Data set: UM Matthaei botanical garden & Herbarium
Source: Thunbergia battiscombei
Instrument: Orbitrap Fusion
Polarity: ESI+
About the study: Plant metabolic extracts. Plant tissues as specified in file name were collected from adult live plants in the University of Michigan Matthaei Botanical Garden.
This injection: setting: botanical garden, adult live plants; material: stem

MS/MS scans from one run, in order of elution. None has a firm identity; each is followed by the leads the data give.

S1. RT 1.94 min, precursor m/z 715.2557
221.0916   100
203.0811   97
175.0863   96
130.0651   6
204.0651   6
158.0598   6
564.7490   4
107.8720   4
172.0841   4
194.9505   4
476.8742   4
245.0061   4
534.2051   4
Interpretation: Small ions: 158.0598 C10H8NO+, 130.0651 C9H8N+.

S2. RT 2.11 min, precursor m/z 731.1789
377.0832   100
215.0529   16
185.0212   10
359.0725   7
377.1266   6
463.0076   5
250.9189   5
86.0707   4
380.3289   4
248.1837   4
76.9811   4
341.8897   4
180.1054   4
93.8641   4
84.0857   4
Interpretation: Composition C32H36NaO18+; not identified further. A better scan would help confirm this.

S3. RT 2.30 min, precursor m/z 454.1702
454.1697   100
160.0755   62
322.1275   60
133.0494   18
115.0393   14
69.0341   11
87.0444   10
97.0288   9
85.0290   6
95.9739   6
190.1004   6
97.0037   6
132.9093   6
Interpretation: Likely formula C21H27NO10 ([M+H]+, ion C21H28NO10+).
Peak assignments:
- 454.1697: C21H28NO10+ (precursor)
- 160.0755: C10H10NO+
- 133.0494: C5H9O4+
- 115.0393: C5H7O3+
- 97.0288: C5H5O2+
- 87.0444: C4H7O2+
- 85.0290: C4H5O2+
- 69.0341: C4H5O+
